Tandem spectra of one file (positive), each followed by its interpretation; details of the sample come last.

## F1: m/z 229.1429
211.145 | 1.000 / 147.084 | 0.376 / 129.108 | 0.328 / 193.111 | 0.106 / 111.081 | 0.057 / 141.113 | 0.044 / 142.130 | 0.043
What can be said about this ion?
Ion formula probably C12H21O4+. A better scan would help confirm this. Some main peaks are unassigned, so the spectrum may be mixed. tR 346 s.

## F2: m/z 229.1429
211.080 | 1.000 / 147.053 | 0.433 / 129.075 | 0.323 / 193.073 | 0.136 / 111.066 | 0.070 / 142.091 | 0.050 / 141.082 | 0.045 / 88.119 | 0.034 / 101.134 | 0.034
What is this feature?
Ion formula C12H21O4+; adduct and structure open. A better scan would help confirm this. Some main peaks are unassigned, so the spectrum may be mixed. tR 347 s.

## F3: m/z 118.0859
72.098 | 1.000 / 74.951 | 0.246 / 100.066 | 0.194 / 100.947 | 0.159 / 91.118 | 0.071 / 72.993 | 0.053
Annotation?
Ion formula probably C5H12NO2+. Some main peaks are unassigned, so the spectrum may be mixed. tR 347 s.

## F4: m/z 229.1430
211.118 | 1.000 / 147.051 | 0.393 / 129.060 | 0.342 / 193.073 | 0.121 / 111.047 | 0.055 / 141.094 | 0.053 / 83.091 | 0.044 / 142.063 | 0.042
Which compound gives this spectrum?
Ion formula probably C12H21O4+. A better scan would help confirm this. Some main peaks are unassigned, so the spectrum may be mixed. tR 348 s.

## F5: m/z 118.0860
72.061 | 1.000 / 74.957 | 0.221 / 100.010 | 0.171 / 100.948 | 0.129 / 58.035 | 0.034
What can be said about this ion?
Ion formula probably C5H12NO2+. Some main peaks are unassigned, so the spectrum may be mixed. tR 348 s.

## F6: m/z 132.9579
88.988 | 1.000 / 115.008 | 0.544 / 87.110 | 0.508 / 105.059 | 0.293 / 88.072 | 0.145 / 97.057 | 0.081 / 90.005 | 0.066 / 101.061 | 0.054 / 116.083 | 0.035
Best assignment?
Likely inorganic or metal-containing ion. A better scan would help confirm this. Confidence 0.68. tR 348 s.

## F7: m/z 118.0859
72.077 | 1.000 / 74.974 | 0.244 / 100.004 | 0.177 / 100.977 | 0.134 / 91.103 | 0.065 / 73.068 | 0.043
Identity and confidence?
Ion formula C5H12NO2+; adduct and structure open. tR 349 s.

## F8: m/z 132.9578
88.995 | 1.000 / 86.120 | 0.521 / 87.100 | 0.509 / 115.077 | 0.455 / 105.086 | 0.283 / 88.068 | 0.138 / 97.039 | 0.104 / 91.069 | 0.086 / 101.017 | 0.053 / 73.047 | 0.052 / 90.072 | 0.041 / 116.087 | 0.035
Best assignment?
Likely inorganic or metal-containing ion. A better scan would help confirm this. Confidence 0.67. tR 349 s.

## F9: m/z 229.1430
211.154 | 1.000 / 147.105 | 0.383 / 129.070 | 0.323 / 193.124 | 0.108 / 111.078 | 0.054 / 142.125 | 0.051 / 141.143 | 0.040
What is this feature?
Ion formula probably C12H21O4+. A better scan would help confirm this. Some main peaks are unassigned, so the spectrum may be mixed. tR 350 s.

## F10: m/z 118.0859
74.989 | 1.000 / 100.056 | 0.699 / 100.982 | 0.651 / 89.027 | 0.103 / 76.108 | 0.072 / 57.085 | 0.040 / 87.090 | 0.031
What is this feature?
Ion formula probably C5H12NO2+. Some main peaks are unassigned, so the spectrum may be mixed. tR 350 s.

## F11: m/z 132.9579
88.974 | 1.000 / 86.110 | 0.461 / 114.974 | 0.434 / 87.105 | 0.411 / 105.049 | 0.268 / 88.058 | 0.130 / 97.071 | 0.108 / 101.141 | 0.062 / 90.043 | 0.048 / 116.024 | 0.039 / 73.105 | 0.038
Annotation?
Likely inorganic or metal-containing ion. A better scan would help confirm this. Confidence 0.77. tR 351 s.

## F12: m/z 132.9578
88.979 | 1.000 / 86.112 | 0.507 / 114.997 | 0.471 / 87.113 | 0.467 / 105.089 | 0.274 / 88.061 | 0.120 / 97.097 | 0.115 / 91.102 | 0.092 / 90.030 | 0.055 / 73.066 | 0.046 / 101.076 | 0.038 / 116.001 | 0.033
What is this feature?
Likely inorganic or metal-containing ion. A better scan would help confirm this. Confidence 0.69. tR 352 s.

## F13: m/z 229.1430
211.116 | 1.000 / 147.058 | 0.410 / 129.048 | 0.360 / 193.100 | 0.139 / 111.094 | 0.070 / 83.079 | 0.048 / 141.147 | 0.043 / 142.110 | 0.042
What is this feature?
Ion formula C12H21O4+; adduct and structure open. A better scan would help confirm this. Some main peaks are unassigned, so the spectrum may be mixed. tR 352 s.

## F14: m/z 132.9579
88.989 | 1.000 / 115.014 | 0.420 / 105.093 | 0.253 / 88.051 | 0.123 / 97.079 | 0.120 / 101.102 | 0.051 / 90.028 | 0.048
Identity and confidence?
Likely inorganic or metal-containing ion. A better scan would help confirm this. Confidence 0.71. tR 353 s.

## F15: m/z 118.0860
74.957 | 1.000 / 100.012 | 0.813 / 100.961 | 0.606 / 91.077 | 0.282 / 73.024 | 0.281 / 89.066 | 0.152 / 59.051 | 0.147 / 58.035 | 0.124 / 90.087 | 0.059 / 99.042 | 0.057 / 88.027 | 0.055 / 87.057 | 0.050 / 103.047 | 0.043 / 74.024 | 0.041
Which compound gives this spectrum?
Ion formula probably C5H12NO2+. Some main peaks are unassigned, so the spectrum may be mixed. tR 353 s.

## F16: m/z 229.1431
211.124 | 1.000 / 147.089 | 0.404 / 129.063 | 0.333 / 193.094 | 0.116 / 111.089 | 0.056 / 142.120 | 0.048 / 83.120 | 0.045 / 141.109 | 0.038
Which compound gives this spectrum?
Ion formula probably C12H21O4+. A better scan would help confirm this. Some main peaks are unassigned, so the spectrum may be mixed. tR 353 s.

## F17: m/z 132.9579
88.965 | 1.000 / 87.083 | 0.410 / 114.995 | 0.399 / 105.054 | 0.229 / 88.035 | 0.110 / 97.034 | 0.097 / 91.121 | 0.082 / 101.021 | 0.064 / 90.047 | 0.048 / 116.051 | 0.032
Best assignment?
Likely inorganic or metal-containing ion. A better scan would help confirm this. Confidence 0.77. tR 354 s.

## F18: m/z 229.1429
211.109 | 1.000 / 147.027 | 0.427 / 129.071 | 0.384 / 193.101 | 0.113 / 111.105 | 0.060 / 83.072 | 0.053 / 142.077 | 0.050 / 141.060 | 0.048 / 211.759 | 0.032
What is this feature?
Ion formula C12H21O4+; adduct and structure open. A better scan would help confirm this. Some main peaks are unassigned, so the spectrum may be mixed. tR 354 s.

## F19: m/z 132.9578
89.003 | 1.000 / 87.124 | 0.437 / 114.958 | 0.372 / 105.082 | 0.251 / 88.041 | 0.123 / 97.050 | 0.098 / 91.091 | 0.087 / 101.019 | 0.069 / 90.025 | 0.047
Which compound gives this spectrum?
Likely inorganic or metal-containing ion. A better scan would help confirm this. Confidence 0.60. tR 355 s.

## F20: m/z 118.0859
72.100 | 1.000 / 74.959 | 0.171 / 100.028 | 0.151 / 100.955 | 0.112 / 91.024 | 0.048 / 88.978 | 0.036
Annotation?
Ion formula probably C5H12NO2+. Some main peaks are unassigned, so the spectrum may be mixed. tR 355 s.

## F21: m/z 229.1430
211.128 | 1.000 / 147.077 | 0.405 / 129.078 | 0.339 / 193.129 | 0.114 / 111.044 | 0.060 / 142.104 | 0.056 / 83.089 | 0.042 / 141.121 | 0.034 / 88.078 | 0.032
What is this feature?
Ion formula probably C12H21O4+. A better scan would help confirm this. tR 356 s.

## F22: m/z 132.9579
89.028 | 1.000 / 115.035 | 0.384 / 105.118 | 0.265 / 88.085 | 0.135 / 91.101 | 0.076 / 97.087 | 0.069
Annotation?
Likely inorganic or metal-containing ion. A better scan would help confirm this. Confidence 0.74. tR 356 s.

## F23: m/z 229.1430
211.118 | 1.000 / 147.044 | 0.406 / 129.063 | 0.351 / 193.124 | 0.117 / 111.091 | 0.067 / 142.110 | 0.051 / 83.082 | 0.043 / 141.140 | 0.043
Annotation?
Ion formula probably C12H21O4+. A better scan would help confirm this. Some main peaks are unassigned, so the spectrum may be mixed. tR 357 s.

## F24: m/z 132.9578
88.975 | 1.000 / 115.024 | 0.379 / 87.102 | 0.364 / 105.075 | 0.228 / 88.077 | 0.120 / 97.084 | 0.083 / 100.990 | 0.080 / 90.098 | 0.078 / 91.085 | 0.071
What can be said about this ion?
Likely inorganic or metal-containing ion. A better scan would help confirm this. Confidence 0.70. tR 357 s.

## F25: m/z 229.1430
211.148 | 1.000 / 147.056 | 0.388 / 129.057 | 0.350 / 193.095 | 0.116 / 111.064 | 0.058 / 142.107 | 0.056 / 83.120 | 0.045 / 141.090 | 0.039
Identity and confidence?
Ion formula C12H21O4+; adduct and structure open. A better scan would help confirm this. Some main peaks are unassigned, so the spectrum may be mixed. tR 358 s.

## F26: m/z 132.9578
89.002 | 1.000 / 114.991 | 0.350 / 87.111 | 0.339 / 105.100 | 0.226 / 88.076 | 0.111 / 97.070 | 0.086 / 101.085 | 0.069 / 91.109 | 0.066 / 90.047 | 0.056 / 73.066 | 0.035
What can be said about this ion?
Likely inorganic or metal-containing ion. A better scan would help confirm this. Confidence 0.69. tR 358 s.

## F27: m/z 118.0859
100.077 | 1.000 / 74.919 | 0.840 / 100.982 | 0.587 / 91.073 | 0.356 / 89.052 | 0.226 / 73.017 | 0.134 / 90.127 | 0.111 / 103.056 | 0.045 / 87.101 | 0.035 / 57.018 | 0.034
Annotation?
Ion formula probably C5H12NO2+. Some main peaks are unassigned, so the spectrum may be mixed. tR 358 s.

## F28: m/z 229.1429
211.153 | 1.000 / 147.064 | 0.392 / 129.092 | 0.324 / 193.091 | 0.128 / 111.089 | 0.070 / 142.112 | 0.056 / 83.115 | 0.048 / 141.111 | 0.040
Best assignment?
Ion formula C12H21O4+; adduct and structure open. A better scan would help confirm this. Some main peaks are unassigned, so the spectrum may be mixed. tR 359 s.

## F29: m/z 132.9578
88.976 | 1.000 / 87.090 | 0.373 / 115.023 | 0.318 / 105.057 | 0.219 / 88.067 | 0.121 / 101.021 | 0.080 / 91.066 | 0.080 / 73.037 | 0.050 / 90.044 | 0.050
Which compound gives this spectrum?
Likely inorganic or metal-containing ion. A better scan would help confirm this. Confidence 0.69. tR 359 s.

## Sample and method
Sample origin: Homo sapiens
Mass spectrometer: LTQ Orbitrap Velos (Thermo Scientific)
This injection: material: maternal plasma
Data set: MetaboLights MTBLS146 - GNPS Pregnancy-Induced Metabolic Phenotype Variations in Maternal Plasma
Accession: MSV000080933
